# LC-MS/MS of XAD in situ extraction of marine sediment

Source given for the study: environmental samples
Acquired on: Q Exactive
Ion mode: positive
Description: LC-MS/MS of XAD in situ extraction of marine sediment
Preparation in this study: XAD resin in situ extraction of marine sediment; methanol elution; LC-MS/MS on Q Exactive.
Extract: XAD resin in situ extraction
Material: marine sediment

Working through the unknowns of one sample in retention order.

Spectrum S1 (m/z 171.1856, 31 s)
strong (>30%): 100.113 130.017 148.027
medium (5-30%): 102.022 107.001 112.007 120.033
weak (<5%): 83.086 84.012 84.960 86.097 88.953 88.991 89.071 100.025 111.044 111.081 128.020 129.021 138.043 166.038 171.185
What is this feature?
Ion formula probably C10H23N2+. Some main peaks are unassigned, so the spectrum may be mixed.

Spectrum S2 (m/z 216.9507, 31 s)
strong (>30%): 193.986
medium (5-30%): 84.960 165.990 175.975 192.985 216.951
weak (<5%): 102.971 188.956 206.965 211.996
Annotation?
Reads as inorganic or metal-containing ion. (p = 0.80)

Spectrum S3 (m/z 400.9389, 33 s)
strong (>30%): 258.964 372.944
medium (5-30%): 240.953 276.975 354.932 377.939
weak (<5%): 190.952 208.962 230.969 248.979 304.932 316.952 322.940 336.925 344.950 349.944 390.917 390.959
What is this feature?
Reads as inorganic or metal-containing ion. (p = 0.80)

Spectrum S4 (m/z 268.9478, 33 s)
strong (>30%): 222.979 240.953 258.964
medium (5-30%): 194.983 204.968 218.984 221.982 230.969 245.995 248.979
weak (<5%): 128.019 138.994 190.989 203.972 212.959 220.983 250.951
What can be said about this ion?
Reads as inorganic or metal-containing ion. (p = 0.80)

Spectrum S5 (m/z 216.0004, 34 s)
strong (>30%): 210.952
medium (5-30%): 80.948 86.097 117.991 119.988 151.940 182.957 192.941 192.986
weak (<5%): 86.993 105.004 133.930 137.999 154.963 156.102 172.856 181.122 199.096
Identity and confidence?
Reads as inorganic or metal-containing ion. (p = 0.80)

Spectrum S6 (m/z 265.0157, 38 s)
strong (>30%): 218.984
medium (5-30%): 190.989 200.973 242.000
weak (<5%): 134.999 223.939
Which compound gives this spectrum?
Reads as metal adduct ion. (p = 0.66)

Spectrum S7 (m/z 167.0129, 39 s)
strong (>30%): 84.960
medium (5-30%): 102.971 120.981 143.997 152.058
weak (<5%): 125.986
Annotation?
Reads as inorganic or metal-containing ion. (p = 0.80)

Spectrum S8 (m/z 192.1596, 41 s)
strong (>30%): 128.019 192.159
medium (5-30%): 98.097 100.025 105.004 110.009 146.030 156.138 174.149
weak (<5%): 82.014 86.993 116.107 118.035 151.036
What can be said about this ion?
The ion is C9H22NO3+. Some main peaks are unassigned, so the spectrum may be mixed.

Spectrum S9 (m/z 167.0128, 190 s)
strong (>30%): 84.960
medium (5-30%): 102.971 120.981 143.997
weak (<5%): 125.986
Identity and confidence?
Reads as inorganic or metal-containing ion. (p = 0.80)

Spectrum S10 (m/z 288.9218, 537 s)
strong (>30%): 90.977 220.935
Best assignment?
Reads as inorganic or metal-containing ion. This scan alone may not settle the call. (p = 0.78)

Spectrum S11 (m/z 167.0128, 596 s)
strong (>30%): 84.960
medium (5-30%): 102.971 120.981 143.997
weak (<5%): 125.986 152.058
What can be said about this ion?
Reads as inorganic or metal-containing ion. (p = 0.80)

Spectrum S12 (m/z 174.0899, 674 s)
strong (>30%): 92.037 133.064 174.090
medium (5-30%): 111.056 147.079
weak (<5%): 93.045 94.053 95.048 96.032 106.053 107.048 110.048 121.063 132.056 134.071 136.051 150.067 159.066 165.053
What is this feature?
Precursor loses HCN to 147.079. Fragments with one fitting formula: 134.071 C7H8N3+, 132.056 C7H6N3+. Formula: undetermined. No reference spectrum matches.

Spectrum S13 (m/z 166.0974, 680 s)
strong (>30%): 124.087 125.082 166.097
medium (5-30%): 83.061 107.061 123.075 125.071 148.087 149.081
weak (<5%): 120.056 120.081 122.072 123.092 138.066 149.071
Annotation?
Likely formula C8H11N3O ([M+H]+, ion C8H12N3O+). (p = 0.88).
Annotated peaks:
- m/z 166.097 C8H12N3O+ precursor
- m/z 148.087 C8H10N3+
- m/z 138.066 C6H8N3O+
- m/z 125.071 C6H9N2O+
- m/z 124.087 C6H10N3+
- m/z 107.061 C6H7N2+
- m/z 83.061 C4H7N2+
Ranked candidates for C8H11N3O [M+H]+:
- N-(2,5-dimethylpyrimidin-4-yl)acetamide, CC(=O)Nc1nc(C)ncc1C (in silico), p=9%
- CC(=O)Nc1cnc(C)nc1C (in silico), p=4%
- CC(=O)Nc1nc(C)cnc1C (in silico), p=4%
- none of these, p=83%

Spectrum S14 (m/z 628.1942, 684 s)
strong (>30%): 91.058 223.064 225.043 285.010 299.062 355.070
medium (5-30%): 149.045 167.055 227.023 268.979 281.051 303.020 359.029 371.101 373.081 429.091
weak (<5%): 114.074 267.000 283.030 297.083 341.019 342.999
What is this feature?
Reads as siloxane background ion. (p = 0.95)

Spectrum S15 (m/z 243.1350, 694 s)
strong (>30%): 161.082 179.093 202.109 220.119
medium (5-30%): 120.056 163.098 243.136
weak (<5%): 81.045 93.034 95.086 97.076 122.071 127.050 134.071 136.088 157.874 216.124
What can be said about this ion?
The ion is C12H15N6+. This ion alone may not settle the call. (p = 0.97).
Annotated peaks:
- m/z 243.136 C12H15N6+ precursor
- m/z 202.109 C10H12N5+
- m/z 163.098 C8H11N4+
- m/z 161.082 C8H9N4+
- m/z 120.056 C6H6N3+

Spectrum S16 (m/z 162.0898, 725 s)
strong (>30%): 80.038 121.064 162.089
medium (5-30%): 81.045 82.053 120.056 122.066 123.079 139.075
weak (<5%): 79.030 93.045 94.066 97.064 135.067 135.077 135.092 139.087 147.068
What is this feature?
Fragments with one fitting formula: 120.056 C6H6N3+. Formula: undetermined. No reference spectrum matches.

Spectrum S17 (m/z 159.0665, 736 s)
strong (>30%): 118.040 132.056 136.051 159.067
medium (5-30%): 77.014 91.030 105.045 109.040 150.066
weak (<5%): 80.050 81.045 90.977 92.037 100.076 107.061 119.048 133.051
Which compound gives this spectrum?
The ion is C8H7N4+. (p = 0.94).
Annotated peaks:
- m/z 159.067 C8H7N4+ precursor
- m/z 133.051 C6H5N4+
- m/z 132.056 C7H6N3+
- m/z 118.040 C6H4N3+
- m/z 105.045 C6H5N2+
- m/z 91.030 C5H3N2+
- m/z 81.045 C4H5N2+
- m/z 77.014 C4HN2+

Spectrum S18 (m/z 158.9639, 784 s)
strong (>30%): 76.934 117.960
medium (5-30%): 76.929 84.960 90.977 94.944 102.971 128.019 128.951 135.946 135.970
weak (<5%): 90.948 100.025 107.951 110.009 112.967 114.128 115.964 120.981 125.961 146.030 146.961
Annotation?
Reads as inorganic or metal-containing ion. (p = 0.80)

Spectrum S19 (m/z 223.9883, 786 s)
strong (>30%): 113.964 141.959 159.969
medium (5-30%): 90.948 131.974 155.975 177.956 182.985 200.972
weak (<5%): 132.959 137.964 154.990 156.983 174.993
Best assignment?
Reads as inorganic or metal-containing ion. (p = 0.80)

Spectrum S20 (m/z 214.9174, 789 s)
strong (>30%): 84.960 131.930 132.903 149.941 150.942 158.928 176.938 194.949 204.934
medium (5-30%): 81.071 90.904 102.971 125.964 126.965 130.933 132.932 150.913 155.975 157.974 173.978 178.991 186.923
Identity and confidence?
Reads as inorganic or metal-containing ion. (p = 0.80)

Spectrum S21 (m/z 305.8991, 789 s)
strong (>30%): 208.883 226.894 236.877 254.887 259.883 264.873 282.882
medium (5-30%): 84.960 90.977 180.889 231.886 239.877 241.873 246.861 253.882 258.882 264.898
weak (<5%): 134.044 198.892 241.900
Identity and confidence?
Reads as inorganic or metal-containing ion. (p = 0.80)

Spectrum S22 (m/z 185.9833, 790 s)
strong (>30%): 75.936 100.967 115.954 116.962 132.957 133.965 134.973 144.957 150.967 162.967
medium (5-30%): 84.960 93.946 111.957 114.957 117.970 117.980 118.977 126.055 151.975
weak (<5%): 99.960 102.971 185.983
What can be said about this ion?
Reads as inorganic or metal-containing ion. (p = 0.80)
